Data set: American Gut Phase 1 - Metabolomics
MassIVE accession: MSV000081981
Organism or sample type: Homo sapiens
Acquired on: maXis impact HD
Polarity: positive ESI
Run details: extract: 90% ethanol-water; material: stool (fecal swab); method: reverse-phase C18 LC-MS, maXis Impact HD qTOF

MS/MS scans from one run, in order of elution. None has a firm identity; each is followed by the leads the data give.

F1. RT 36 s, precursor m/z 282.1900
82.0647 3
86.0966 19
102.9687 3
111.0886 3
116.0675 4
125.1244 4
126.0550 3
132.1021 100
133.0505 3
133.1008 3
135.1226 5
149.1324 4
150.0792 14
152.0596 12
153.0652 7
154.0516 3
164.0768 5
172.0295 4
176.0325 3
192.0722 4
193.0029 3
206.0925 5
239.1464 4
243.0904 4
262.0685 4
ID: Ion C12H28NO6+, likely [M+H]+ of C12H27NO6; structure open. A better scan would help confirm this.
Ranked candidates for C12H27NO6 [M+H]+: OCCOCCOCCOCCN(CCO)CCO: 13%; OCCOCCNCCOCCOCCOCCO: 5%; none of these: 82%
Peak formulas, by exact mass: m/z 86.0966 C5H12N+; m/z 132.1021 C6H14NO2+; m/z 149.1324 C11H17+

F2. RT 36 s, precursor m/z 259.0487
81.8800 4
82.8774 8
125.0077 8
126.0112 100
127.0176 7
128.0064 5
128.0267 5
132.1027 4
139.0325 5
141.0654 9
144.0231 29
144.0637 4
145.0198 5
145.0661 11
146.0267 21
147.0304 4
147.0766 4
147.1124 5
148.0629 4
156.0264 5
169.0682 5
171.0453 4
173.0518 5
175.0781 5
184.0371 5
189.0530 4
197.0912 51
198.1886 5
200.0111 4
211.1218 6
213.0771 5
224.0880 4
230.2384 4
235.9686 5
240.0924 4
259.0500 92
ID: Ion C8H11N4O4S+, likely [M+H]+ of C8H10N4O4S; structure open. A better scan would help confirm this.
Ranked candidates for C8H10N4O4S [M+H]+: CON=C(C(=O)NCC(=O)O)c1csc(N)n1 (in silico): 14%; none of these: 86%
Peak formulas, by exact mass: m/z 126.0112 C4H4N3S+; m/z 128.0267 C4H6N3S+; m/z 139.0325 C6H7N2S+; m/z 141.0654 C6H9N2O2+; m/z 146.0267 C5H8NO2S+; m/z 200.0111 C6H6N3O3S+ (C2H5NO lost); m/z 259.0500 C8H11N4O4S+ precursor

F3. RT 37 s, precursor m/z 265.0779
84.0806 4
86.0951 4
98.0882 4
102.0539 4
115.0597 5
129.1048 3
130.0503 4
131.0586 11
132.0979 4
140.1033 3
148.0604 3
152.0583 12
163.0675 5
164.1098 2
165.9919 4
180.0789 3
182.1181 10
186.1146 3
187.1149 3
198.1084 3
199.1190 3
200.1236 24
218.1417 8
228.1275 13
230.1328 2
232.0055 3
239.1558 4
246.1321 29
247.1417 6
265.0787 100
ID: The ion is C10H14N2NaO5+. This ion alone may not settle the call.

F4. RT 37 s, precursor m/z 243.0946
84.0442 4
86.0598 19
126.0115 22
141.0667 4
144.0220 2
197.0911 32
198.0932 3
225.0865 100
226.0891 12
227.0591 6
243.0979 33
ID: The ion is C8H16N2NaO5+. This ion alone may not settle the call.

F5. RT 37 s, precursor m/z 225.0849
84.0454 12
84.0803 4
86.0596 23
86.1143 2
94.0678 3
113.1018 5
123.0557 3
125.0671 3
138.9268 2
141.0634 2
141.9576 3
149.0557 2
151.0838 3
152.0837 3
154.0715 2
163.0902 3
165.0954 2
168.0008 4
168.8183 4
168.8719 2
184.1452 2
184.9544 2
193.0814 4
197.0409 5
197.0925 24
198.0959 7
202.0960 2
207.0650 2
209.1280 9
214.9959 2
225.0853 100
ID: Mass differences fit C2H2O3 to 151.0838. Small ions: 86.0596 C4H8NO+, 84.0803 C5H10N+.

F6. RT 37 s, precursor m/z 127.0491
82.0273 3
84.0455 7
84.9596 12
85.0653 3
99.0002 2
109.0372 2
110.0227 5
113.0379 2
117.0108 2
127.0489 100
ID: Mass differences fit NH3 to 110.0227, H2O to 109.0372, CH3NO to 82.0273. Small ions: 110.0227 C5H4NO2+.

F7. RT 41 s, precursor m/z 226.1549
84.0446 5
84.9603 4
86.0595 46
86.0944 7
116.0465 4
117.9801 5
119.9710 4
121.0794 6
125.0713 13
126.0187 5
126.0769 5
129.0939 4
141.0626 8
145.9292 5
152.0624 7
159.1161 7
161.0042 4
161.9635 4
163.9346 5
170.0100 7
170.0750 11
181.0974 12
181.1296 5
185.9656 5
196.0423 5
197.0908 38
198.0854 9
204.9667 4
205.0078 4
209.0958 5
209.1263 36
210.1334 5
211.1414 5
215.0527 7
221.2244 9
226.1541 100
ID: Ion formula probably C11H20N3O2+.

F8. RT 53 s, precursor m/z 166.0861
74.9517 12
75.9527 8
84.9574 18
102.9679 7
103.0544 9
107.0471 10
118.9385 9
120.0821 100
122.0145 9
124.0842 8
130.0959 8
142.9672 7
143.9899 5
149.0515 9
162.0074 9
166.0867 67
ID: The ion is C9H12NO2+.

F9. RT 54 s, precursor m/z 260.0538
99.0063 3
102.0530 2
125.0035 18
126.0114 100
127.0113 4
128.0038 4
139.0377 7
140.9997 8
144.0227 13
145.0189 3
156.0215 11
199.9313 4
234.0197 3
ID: Ion formula probably C8H11N4O4S+. The selected precursor is its M+1 isotope peak.

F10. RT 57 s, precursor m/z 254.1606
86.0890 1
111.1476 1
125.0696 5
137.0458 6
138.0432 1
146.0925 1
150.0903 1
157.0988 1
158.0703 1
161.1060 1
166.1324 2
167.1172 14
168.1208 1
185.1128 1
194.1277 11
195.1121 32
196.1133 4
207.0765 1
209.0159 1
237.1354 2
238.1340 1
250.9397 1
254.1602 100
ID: [M+H]+ of C11H19N5O2; a weak lead is Verpacamide A, NC(N)=NCCCC1NC(=O)C2CCCN2C1=O or something close to it. Likely class: Carboxylic acids and derivatives.
Ranked candidates for C11H19N5O2 [M+H]+: Verpacamide A, NC(N)=NCCCC1NC(=O)C2CCCN2C1=O: 56%; none of these: 44%
Peak formulas, by exact mass: m/z 125.0696 C6H9N2O+; m/z 137.0458 C5H5N4O+; m/z 158.0703 C9H8N3+ (C2H12N2O2 lost); m/z 166.1324 C9H16N3+ (C2H4N2O2 lost); m/z 167.1172 C9H15N2O+ (C2H5N3O lost); m/z 194.1277 C10H16N3O+ (CH4N2O lost); m/z 195.1121 C10H15N2O2+ (CH5N3 lost); m/z 254.1602 C11H20N5O2+ precursor

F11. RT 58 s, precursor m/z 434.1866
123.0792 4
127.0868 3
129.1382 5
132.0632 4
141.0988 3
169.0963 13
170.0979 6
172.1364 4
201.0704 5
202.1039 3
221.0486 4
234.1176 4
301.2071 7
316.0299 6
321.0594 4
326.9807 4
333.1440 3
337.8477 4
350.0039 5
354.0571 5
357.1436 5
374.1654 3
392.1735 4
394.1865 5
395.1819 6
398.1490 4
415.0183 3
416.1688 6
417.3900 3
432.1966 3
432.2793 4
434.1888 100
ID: Mass differences fit C2H2O to 392.1735, C2H4O2 to 374.1654. Small ions: 129.1382 C7H17N2+, 127.0868 C6H11N2O+.

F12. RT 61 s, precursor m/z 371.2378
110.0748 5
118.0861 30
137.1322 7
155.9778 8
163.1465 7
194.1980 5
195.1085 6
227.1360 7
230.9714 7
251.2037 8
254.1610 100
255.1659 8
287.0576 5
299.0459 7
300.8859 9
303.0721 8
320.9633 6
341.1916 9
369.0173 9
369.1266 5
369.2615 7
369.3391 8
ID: Small ions: 163.1465 C12H19+, 137.1322 C10H17+, 118.0861 C5H12NO2+.

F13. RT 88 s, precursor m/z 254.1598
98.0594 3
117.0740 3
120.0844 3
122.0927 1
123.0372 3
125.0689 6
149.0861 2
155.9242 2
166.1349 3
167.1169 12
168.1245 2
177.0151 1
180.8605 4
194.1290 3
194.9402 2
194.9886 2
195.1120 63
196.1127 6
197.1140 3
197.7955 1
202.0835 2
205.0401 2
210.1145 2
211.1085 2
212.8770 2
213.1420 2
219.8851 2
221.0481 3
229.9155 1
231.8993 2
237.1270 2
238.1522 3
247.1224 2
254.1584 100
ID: Ion C11H20N5O2+, likely [M+H]+ of C11H19N5O2; structure open. A better scan would help confirm this.
Ranked candidates for C11H19N5O2 [M+H]+: Verpacamide A, NC(N)=NCCCC1NC(=O)C2CCCN2C1=O: 49%; none of these: 51%
Peak formulas, by exact mass: m/z 98.0594 C5H8NO+; m/z 167.1169 C9H15N2O+ (C2H5N3O lost); m/z 194.1290 C10H16N3O+ (CH4N2O lost); m/z 195.1120 C10H15N2O2+ (CH5N3 lost); m/z 254.1584 C11H20N5O2+ precursor

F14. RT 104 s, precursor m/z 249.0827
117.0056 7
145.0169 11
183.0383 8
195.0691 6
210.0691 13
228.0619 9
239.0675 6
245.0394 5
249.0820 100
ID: The ion is C10H14N2NaO4+. This ion alone may not settle the call.

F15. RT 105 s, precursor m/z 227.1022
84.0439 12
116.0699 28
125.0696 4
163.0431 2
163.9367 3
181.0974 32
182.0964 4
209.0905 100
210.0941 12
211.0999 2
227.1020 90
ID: [M+H]+ of C10H14N2O4; a weak lead is Cyclo(Pro-Glu), O=C(O)CCC1NC(=O)C2CCCN2C1=O or something close to it. Likely class: Carboxylic acids and derivatives. A better scan would help confirm this.
Ranked candidates for C10H14N2O4 [M+H]+: Cyclo(Pro-Glu), O=C(O)CCC1NC(=O)C2CCCN2C1=O: 58%; PyroGlu-Pro, O=C1CCC(C(=O)N2CCCC2C(=O)O)N1: 3%; none of these: 39%
Peak formulas, by exact mass: m/z 84.0439 C4H6NO+; m/z 116.0699 C5H10NO2+; m/z 209.0905 C10H13N2O3+ (H2O lost); m/z 227.1020 C10H15N2O4+ precursor

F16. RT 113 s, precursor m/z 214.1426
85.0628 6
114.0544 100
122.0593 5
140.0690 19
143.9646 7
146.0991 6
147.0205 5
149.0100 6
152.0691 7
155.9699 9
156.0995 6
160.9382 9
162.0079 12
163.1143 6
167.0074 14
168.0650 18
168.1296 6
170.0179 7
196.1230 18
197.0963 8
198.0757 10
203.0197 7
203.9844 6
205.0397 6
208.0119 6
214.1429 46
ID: Ion C11H20NO3+, likely [M+H]+ of C11H19NO3; structure open. A better scan would help confirm this.
Peak formulas, by exact mass: m/z 114.0544 C5H8NO2+; m/z 140.0690 C7H10NO2+ (C4H10O lost); m/z 152.0691 C8H10NO2+ (C3H10O lost); m/z 214.1429 C11H20NO3+ precursor
